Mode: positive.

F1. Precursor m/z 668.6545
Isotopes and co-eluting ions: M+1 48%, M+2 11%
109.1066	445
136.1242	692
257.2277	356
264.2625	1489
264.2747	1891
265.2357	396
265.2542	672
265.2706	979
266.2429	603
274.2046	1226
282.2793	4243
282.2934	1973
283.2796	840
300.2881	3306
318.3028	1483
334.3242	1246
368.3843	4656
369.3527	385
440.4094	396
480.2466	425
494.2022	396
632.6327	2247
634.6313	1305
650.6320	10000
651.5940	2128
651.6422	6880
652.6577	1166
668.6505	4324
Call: Composition C42H86NO4+; not identified further. A better scan would help confirm this. Retention 368 s. Collision energy 20.

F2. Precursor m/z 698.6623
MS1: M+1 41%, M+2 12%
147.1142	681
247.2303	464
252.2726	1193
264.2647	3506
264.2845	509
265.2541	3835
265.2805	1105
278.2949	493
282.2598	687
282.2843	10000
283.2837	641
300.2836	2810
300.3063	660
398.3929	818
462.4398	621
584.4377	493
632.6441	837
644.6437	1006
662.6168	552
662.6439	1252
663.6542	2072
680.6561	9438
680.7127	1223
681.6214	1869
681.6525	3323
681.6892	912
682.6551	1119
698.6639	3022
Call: Composition C43H88NO5+; not identified further. A better scan would help confirm this. Retention 367 s. Collision energy 20.

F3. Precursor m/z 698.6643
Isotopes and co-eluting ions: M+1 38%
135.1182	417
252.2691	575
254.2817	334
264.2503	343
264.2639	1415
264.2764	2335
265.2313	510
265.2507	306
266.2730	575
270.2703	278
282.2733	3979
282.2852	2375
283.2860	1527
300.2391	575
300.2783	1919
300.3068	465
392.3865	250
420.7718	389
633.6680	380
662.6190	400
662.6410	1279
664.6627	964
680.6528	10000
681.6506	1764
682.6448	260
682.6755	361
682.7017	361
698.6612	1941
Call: C43H88NO5+; most likely C43H87NO5 as [M+H]+. No structure assigned. Retention 369 s. Collision energy 20.

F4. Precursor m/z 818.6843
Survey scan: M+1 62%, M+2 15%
111.1166	234
120.0919	270
123.1198	301
135.1198	510
147.1154	252
149.1317	486 "C11H17+"
161.1327	248
165.1617	240
175.1479	412 "C13H19+"
189.1667	258
195.1237	270
203.1787	737 "C15H23+"
215.1757	2329
215.1848	965
229.2028	348
239.2395	353
273.2586	584 "C20H33+"
275.2803	264
383.1100	369
383.2893	332
383.3670	10000 "C28H47+"
384.3648	600
384.3791	1816
385.3810	406
401.2904	750 "C22H41O6+"
639.5117	467
676.6403	238
677.6415	602 "C44H85O4+"
Call: Likely CCCCCCCCCCCCCCCC(=O)OCC1OC(OC2CCC3(C)C(=CCC4C3CCC3(C)C(C(C)CCC(C)C(C)C)CCC43)C2)C(O)C(O)C1O or a close isomer (C50H88O7, [M+NH4]+). Likely class: Steroids and steroid derivatives. Retention 364 s. Collision energy 20.
Ranked candidates for C50H88O7 [M+NH4]+: CCCCCCCCCCCCCCCC(=O)OCC1OC(OC2CCC3(C)C(=CCC4C3CCC3(C)C(C(C)CCC(C)C(C)C)CCC43)C2)C(O)C(O)C1O, p=0.39 | CCCCCCCCCCCCCCCC(=O)OC1C(O)C(CO)OC(OC2CCC3C(=CCC4C3CCC3(C)C(C(C)CCC(CC)C(C)C)CCC43)C2)C1O (in silico), p=0.03 | something else, p=0.58

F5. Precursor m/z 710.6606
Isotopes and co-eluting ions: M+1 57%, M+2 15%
119.0941	450
123.1223	289
133.1028	486
133.1084	229
245.2175	336
245.2300	629
262.2557	4358
263.2420	1439
263.2641	519
280.2622	2688 "C18H34NO+"
281.2621	484
298.2693	300
298.2838	601
316.2753	811
394.3911	228
412.3929	233
412.4134	474 "C26H54NO2+"
454.4268	374
508.4714	228
597.4480	274
674.6465	1748 "C44H84NO3+"
675.6598	627
692.6529	10000 "C44H86NO4+"
692.7043	795
693.6427	2673 "C44H85O5+"
693.6726	3848
694.6523	865
694.6853	508
Call: A weak lead: Cer 44:1;O4, C44H87NO5, [M+H]+. A better scan would help confirm this. Retention 370 s. Collision energy 20.

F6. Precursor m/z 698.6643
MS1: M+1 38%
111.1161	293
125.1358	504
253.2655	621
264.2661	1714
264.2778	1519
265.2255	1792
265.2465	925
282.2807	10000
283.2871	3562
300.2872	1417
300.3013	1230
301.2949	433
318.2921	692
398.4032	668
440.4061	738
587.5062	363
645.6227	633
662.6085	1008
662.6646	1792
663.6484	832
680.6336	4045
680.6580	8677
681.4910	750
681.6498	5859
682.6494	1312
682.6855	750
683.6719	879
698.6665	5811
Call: Composition C43H88NO5+; not identified further. A better scan would help confirm this. Retention 368 s. Collision energy 20.

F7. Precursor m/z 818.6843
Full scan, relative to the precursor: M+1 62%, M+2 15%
111.1172	319
121.1075	391
123.1149	421
135.1167	802 "C10H15+"
140.0857	319
147.1222	802
149.1418	1481
161.1338	1089
163.1521	627
176.1619	401
191.1875	319
203.1818	308
221.2253	442
232.7823	679
243.2090	617
247.2462	1203
261.2747	421
301.2986	401
383.2651	493
383.2953	1069 "C26H39O2+"
383.3660	10000 "C28H47+"
384.3545	806
384.3744	1865 "C28H48+•"
385.3672	411 "C24H49O3+"
401.2890	1234 "C22H41O6+"
675.6531	319
676.6230	699 "C43H82NO4+"
687.9328	1172
Call: Tentatively CCCCCCCCCCCCCCCC(=O)OCC1OC(OC2CCC3(C)C(=CCC4C3CCC3(C)C(C(C)CCC(C)C(C)C)CCC43)C2)C(O)C(O)C1O or a related isomer (C50H88O7, [M+NH4]+). Retention 365 s. Collision energy 20.
Ranked candidates for C50H88O7 [M+NH4]+: CCCCCCCCCCCCCCCC(=O)OCC1OC(OC2CCC3(C)C(=CCC4C3CCC3(C)C(C(C)CCC(C)C(C)C)CCC43)C2)C(O)C(O)C1O, p=0.52 | CCCCCCCCCCCCCCCCC(=O)OCC1OC(OC2CCC3(C)C(=CCC4C3CCC3(C)C(C(C)CCCC(C)C)CCC43)C2)C(O)C(O)C1O, p=0.04 | something else, p=0.44

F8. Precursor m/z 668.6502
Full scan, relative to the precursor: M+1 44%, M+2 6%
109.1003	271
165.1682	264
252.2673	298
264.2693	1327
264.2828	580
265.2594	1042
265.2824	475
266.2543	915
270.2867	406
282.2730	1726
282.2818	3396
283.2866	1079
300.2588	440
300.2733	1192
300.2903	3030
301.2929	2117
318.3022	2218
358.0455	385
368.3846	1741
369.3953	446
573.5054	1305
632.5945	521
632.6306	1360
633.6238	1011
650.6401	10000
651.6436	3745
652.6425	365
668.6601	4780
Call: Composition C42H86NO4+; not identified further. A better scan would help confirm this. Retention 367 s. Collision energy 20.

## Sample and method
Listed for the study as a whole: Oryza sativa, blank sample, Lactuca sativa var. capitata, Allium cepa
Mass spectrometer: Waters Xevo G2 Q-Tof
Run details: organism: Sesamum indicum; tissue: leaf, stem; growth med: soil (promix and vermiculite)
Title: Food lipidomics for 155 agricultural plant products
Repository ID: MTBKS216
